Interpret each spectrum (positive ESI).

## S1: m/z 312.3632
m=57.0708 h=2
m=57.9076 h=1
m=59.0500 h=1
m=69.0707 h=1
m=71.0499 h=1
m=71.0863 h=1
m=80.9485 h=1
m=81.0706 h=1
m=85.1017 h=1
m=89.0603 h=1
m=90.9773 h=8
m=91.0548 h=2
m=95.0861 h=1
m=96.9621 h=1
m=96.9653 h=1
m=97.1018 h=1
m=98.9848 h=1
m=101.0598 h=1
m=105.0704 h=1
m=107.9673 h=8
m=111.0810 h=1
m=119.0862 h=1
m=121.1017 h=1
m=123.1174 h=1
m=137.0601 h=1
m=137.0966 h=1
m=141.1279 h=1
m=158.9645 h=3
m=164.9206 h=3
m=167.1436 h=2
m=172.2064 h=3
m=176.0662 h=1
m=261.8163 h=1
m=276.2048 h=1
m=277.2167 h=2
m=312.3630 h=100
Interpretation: Best ion formula, uncertain: C21H46N+. This spectrum alone may not be enough to confirm it. The spectrum may be mixed. Elutes at 8.7 min. CE 27.5.

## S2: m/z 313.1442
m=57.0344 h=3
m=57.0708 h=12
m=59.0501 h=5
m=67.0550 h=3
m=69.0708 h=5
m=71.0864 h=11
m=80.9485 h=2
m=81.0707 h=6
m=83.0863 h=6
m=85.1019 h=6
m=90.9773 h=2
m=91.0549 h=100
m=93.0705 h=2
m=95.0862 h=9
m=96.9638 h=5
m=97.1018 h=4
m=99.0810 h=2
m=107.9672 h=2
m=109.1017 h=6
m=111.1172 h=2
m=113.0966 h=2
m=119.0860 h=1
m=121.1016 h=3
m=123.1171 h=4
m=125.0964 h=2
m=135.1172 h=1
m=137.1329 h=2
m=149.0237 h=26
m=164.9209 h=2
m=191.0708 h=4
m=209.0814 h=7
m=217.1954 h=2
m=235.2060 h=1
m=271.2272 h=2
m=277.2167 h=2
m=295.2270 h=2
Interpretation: [M+H]+ of C19H20O4; probably Benzyl butyl phthalate, CCCCOC(=O)c1ccccc1C(=O)OCc1ccccc1 or a near isomer. Class: Benzene and substituted derivatives. Estimated probability 0.87. The spectrum may be mixed. Elutes at 8.7 min. CE 27.5.
Peak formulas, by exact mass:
57.0708 C4H9+
59.0501 C3H7O+
69.0708 C5H9+
71.0864 C5H11+
81.0707 C6H9+
83.0863 C6H11+
85.1019 C6H13+
91.0549 C7H7+
95.0862 C7H11+
97.1018 C7H13+
109.1017 C8H13+
149.0237 C8H5O3+
191.0708 C11H11O3+
209.0814 C11H13O4+
Possible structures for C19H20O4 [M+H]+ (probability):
Benzyl butyl phthalate, CCCCOC(=O)c1ccccc1C(=O)OCc1ccccc1 87%
other 13%

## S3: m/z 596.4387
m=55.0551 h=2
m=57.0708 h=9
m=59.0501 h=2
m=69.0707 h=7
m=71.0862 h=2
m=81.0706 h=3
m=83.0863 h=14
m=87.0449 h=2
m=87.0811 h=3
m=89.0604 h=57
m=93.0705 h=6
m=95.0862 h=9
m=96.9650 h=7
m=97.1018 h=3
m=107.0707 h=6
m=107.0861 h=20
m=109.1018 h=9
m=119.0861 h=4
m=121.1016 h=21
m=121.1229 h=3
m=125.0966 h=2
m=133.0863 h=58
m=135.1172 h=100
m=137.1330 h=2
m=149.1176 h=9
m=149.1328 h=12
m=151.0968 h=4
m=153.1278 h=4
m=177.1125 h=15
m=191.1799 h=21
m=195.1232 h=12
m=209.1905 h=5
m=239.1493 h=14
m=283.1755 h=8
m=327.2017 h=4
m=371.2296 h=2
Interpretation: Best ion formula, uncertain: C30H62NO10+. Estimated probability 0.52. Elutes at 8.7 min. CE 27.5.
Peak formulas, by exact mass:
57.0708 C4H9+
69.0707 C5H9+
83.0863 C6H11+
89.0604 C4H9O2+
93.0705 C7H9+
95.0862 C7H11+
107.0707 C4H11O3+
107.0861 C8H11+
109.1018 C8H13+
133.0863 C6H13O3+
149.1176 C7H17O3+
149.1328 C11H17+
151.0968 C6H15O4+
177.1125 C8H17O4+
191.1799 C14H23+
195.1232 C8H19O5+
209.1905 C14H25O+
239.1493 C10H23O6+

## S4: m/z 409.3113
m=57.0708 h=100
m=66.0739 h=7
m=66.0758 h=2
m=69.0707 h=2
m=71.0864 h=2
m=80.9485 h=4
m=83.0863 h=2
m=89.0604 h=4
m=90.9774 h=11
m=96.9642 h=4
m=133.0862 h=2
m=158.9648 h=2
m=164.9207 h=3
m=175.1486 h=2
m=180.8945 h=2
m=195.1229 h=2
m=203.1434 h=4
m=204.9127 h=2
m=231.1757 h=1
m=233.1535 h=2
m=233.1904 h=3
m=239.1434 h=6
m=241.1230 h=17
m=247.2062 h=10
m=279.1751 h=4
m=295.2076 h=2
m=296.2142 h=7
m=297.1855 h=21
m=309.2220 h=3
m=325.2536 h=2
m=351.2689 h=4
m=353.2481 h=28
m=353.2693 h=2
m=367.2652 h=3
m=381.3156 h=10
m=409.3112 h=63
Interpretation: [M+H]+ of C28H40O2; a weak lead is CC(C)(C)C1=CC(=C2C=C(C(C)(C)C)C(=O)C(C(C)(C)C)=C2)C=C(C(C)(C)C)C1=O or something close to it. Estimated probability 0.51. Elutes at 8.7 min. CE 27.5.
Peak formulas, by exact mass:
57.0708 C4H9+
239.1434 C17H19O+
241.1230 C16H17O2+
247.2062 C17H27O+
279.1751 C20H23O+
297.1855 C20H25O2+
353.2481 C24H33O2+
409.3112 C28H41O2+ precursor
Possible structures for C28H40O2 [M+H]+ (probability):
CC(C)(C)C1=CC(=C2C=C(C(C)(C)C)C(=O)C(C(C)(C)C)=C2)C=C(C(C)(C)C)C1=O 39%
CC(C)(C)C1=CC(=C2C=C(C(C)(C)C)C=C(C(C)(C)C)C2=O)C(=O)C(C(C)(C)C)=C1 7%
CC(C)(C)C1=CC(=C2C=C(C(C)(C)C)C(=O)C(C(C)(C)C)=C2)C(=O)C(C(C)(C)C)=C1 4%
other 50%

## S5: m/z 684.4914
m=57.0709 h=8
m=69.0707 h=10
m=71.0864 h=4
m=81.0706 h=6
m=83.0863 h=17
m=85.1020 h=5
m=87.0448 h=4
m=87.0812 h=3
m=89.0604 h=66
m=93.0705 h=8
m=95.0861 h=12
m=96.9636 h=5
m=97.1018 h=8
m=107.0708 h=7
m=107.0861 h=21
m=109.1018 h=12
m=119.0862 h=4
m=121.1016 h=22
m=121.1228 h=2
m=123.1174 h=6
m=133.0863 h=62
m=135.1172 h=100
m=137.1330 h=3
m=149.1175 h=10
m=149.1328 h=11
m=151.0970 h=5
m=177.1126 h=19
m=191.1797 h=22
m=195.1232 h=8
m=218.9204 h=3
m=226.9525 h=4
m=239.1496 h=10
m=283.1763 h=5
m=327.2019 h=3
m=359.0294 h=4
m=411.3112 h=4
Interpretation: Likely formula C34H66O12 ([M+NH4]+, ion C34H70NO12+). Estimated probability 0.70. Elutes at 8.7 min. CE 27.5.
Peak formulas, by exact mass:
57.0709 C4H9+
69.0707 C5H9+
81.0706 C6H9+
83.0863 C6H11+
85.1020 C6H13+
89.0604 C4H9O2+
93.0705 C7H9+
95.0861 C7H11+
97.1018 C7H13+
107.0708 C4H11O3+
107.0861 C8H11+
109.1018 C8H13+
133.0863 C6H13O3+
149.1175 C7H17O3+
149.1328 C11H17+
151.0970 C6H15O4+
177.1126 C8H17O4+
191.1797 C14H23+
195.1232 C8H19O5+
239.1496 C10H23O6+
283.1763 C12H27O7+
Possible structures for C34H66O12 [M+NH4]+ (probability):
CC(C)CC(C)(C#CC(C)(CC(C)C)OCCOCCOCCOCCOCCO)OCCOCCOCCOCCOCCO 35%
other 65%

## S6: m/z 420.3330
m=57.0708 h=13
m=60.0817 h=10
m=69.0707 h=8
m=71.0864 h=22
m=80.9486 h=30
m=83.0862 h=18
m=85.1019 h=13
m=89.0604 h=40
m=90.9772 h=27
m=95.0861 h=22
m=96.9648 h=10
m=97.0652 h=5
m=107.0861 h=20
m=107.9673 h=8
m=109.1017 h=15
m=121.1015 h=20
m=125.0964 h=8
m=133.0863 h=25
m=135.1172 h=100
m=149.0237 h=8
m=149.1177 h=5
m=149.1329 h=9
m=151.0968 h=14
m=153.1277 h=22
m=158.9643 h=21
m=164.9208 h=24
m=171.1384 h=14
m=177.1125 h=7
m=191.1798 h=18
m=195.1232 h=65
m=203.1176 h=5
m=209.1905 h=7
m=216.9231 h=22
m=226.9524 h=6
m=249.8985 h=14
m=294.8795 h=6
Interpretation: Best ion formula, uncertain: C22H46NO6+. Estimated probability 0.62. Elutes at 8.7 min. CE 27.5.
Peak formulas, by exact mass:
57.0708 C4H9+
69.0707 C5H9+
71.0864 C5H11+
83.0862 C6H11+
85.1019 C6H13+
95.0861 C7H11+
97.0652 C6H9O+
107.0861 C8H11+
109.1017 C8H13+
125.0964 C8H13O+
149.1177 C7H17O3+
149.1329 C11H17+
151.0968 C6H15O4+
153.1277 C10H17O+
171.1384 C10H19O2+
191.1798 C14H23+
195.1232 C8H19O5+
209.1905 C14H25O+

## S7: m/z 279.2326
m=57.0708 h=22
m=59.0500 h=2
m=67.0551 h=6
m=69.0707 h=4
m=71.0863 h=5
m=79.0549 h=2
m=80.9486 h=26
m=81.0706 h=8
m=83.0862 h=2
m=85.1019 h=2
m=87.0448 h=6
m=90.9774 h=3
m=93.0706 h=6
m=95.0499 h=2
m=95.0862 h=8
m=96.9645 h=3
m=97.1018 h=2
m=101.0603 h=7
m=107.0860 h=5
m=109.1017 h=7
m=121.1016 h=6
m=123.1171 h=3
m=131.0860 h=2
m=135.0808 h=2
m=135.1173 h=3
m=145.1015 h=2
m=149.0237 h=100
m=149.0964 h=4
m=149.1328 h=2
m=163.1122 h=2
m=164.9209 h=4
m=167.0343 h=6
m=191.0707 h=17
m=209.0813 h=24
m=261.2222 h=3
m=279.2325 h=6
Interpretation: Composition C18H31O2+; not identified further. May be an in-source fragment. Some main peaks are unassigned, so the spectrum may be mixed. The spectrum may be mixed. Elutes at 8.8 min. CE 27.5.

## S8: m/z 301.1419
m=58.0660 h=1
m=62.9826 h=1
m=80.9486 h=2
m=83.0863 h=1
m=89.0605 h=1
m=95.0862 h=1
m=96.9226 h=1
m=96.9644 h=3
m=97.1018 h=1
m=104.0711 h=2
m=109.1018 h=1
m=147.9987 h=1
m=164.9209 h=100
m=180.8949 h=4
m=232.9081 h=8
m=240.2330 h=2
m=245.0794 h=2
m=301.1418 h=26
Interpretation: Composition C16H22NaO4+; not identified further. Another ion of the same compound would help confirm this. Some main peaks are unassigned, so the spectrum may be mixed. Elutes at 8.8 min. CE 27.5.

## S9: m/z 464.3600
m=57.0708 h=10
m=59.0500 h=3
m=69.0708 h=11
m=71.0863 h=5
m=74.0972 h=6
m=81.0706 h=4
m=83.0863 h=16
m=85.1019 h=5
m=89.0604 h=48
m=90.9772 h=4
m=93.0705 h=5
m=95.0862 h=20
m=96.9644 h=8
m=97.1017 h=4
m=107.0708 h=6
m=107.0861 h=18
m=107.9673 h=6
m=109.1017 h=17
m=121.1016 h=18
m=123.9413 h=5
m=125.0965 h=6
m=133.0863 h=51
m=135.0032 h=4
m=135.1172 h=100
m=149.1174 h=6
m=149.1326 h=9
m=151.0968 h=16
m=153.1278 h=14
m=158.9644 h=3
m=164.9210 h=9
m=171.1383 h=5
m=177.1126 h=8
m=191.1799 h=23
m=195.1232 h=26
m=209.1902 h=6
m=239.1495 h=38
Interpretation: Best ion formula, uncertain: C24H50NO7+. This spectrum alone may not be enough to confirm it. Estimated probability 0.81. Elutes at 8.8 min. CE 27.5.
Peak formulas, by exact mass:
57.0708 C4H9+
69.0708 C5H9+
71.0863 C5H11+
83.0863 C6H11+
85.1019 C6H13+
93.0705 C7H9+
95.0862 C7H11+
97.1017 C7H13+
107.0708 C4H11O3+
107.0861 C8H11+
109.1017 C8H13+
125.0965 C8H13O+
149.1174 C7H17O3+
149.1326 C11H17+
151.0968 C6H15O4+
153.1278 C10H17O+
171.1383 C10H19O2+
191.1799 C14H23+
195.1232 C8H19O5+
209.1902 C14H25O+
239.1495 C10H23O6+
Possible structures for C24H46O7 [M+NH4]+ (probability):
Tetraethylene glycol di(2-ethylhexanoate), CCCCC(CC)C(=O)OCCOCCOCCOCCOC(=O)C(CC)CCCC 48%
2-[2-[2-(2-octanoyloxyethoxy)ethoxy]ethoxy]ethyl octanoate, CCCCCCCC(=O)OCCOCCOCCOCCOC(=O)CCCCCCC 3%
other 49%

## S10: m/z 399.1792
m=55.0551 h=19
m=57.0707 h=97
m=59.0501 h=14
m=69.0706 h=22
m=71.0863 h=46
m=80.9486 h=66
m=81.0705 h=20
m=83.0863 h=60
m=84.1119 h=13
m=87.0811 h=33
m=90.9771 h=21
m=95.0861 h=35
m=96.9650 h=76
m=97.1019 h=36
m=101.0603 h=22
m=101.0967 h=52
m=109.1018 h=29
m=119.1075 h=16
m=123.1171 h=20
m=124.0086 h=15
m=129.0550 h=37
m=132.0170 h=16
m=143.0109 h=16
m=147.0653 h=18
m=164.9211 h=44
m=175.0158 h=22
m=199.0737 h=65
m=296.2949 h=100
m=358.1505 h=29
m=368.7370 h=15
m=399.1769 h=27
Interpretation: Composition C18H32KO7+; not identified further. Class: Carboxylic acids and derivatives. Another ion of the same compound would help confirm this. Estimated probability 0.96. Elutes at 8.8 min. CE 27.5.
Peak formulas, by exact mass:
55.0551 C4H7+
57.0707 C4H9+
59.0501 C3H7O+
69.0706 C5H9+
71.0863 C5H11+
81.0705 C6H9+
83.0863 C6H11+
87.0811 C5H11O+
95.0861 C7H11+
97.1019 C7H13+
101.0603 C5H9O2+
101.0967 C6H13O+
109.1018 C8H13+
119.1075 C6H15O2+
129.0550 C6H9O3+
143.0109 C4H8KO3+
147.0653 C6H11O4+
175.0158 C8H8KO2+
199.0737 C8H16KO3+
399.1769 C18H32KO7+ precursor

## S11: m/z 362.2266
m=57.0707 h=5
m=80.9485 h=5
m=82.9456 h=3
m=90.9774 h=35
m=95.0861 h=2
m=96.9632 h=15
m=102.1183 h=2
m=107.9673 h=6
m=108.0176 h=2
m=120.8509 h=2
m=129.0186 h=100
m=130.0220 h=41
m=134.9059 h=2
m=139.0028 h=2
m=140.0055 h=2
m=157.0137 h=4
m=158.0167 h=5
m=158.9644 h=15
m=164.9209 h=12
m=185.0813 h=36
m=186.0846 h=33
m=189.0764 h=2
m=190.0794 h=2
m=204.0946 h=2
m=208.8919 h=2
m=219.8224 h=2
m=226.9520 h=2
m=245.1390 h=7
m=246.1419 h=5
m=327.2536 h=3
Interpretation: Composition C18H33O7+; not identified further. What was isolated is the M+1 isotope of that ion. Elutes at 8.8 min. CE 27.5.

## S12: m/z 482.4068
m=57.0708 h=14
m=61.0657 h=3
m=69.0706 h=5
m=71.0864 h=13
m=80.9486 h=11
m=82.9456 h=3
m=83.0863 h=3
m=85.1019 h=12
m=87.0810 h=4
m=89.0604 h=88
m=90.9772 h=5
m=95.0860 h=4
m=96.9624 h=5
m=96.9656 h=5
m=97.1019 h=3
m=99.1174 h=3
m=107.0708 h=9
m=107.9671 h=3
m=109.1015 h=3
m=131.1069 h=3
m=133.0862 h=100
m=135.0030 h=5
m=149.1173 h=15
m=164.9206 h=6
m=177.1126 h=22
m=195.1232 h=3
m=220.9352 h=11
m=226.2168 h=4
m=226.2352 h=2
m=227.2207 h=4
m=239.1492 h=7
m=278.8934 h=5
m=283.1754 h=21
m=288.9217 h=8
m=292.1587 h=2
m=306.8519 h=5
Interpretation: Likely formula C25H52O7 ([M+NH4]+, ion C25H56NO7+). Class: Organooxygen compounds. Estimated probability 0.86. Elutes at 8.9 min. CE 27.5.
Peak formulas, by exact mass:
57.0708 C4H9+
69.0706 C5H9+
71.0864 C5H11+
85.1019 C6H13+
107.0708 C4H11O3+
149.1173 C7H17O3+
239.1492 C10H23O6+
Possible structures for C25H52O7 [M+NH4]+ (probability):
CCCCCCCCCCCCCOCCOCCOCCOCCOCCOCCO 14%
CCCCCCCCCCCC(C)OCCOCCOCCOCCOCCOCCO (in silico) 8%
other 78%

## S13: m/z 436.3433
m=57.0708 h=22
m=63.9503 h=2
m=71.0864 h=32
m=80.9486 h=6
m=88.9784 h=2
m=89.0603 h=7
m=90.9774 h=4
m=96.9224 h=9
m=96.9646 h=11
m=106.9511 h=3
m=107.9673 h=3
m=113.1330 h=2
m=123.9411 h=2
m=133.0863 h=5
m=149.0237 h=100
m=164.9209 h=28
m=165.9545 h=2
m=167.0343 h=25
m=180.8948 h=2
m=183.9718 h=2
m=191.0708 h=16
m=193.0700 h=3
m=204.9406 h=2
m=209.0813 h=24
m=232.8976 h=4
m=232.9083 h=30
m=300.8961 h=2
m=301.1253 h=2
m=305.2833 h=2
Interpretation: [M+NH4]+ of C26H42O4; a weak lead is Diisononyl phthalate, CC(C)CCCCCCOC(=O)c1ccccc1C(=O)OCCCCCCC(C)C or something close to it. Class: Benzene and substituted derivatives. Estimated probability 0.67. Elutes at 8.9 min. CE 27.5.
Peak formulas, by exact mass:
57.0708 C4H9+
71.0864 C5H11+
149.0237 C8H5O3+
167.0343 C8H7O4+
191.0708 C11H11O3+
209.0813 C11H13O4+
Possible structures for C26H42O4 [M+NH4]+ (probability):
Diisononyl phthalate, CC(C)CCCCCCOC(=O)c1ccccc1C(=O)OCCCCCCC(C)C 27%
3-O-pentadecyl 1-O-propyl benzene-1,3-dicarboxylate, CCCCCCCCCCCCCCCOC(=O)c1cccc(C(=O)OCCC)c1 3%
Dinonyl phthalate, CCCCCCCCCOC(=O)c1ccccc1C(=O)OCCCCCCCCC 3%
Octyl decyl phthalate, CCCCCCCCCCOC(=O)c1ccccc1C(=O)OCCCCCCCC 3%
other 64%

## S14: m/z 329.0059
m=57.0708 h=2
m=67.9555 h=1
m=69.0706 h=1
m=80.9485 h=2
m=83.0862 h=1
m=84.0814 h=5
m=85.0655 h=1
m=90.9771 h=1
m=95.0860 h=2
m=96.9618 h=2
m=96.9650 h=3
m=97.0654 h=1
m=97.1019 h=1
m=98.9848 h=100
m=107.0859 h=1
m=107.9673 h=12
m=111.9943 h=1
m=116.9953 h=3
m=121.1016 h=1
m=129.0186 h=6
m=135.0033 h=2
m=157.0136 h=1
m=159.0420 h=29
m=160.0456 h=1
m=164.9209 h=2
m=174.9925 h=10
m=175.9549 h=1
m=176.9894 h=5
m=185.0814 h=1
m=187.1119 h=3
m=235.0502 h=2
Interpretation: Best ion formula, uncertain: C9H19Cl3O4P+. Class: Organic phosphoric acids and derivatives. What was isolated is the M+2 isotope of that ion. Estimated probability 0.86. Elutes at 8.9 min. CE 27.5.

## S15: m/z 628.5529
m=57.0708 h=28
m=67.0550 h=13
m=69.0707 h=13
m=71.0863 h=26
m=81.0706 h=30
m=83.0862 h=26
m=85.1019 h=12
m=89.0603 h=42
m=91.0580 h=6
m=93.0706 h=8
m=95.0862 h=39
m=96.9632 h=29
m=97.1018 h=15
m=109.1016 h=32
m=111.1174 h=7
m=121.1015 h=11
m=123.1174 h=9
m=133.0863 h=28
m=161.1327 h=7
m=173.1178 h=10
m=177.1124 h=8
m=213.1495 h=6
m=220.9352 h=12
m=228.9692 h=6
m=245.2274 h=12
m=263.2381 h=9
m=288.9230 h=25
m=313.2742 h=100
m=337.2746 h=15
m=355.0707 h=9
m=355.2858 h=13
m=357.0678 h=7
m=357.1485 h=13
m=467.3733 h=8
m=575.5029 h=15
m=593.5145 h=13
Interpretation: Best ion formula, uncertain: C37H74NO6+. Elutes at 8.9 min. CE 27.5.
Peak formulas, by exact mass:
57.0708 C4H9+
67.0550 C5H7+
69.0707 C5H9+
71.0863 C5H11+
81.0706 C6H9+
83.0862 C6H11+
85.1019 C6H13+
93.0706 C7H9+
95.0862 C7H11+
97.1018 C7H13+
109.1016 C8H13+
111.1174 C8H15+
161.1327 C12H17+
173.1178 C9H17O3+
213.1495 C12H21O3+
245.2274 C18H29+
263.2381 C18H31O+
313.2742 C19H37O3+
337.2746 C21H37O3+
355.2858 C21H39O4+

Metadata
Sample origin: Homo sapiens
Mass spectrometer: Thermo Q Exactive Orbitrap
Preparation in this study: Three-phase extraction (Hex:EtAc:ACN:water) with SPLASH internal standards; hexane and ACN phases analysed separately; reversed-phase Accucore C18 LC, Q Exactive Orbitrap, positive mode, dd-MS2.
Material: adipose tissue
Extract: hexane phase (neutral lipids)
Clinical group: healthy
Run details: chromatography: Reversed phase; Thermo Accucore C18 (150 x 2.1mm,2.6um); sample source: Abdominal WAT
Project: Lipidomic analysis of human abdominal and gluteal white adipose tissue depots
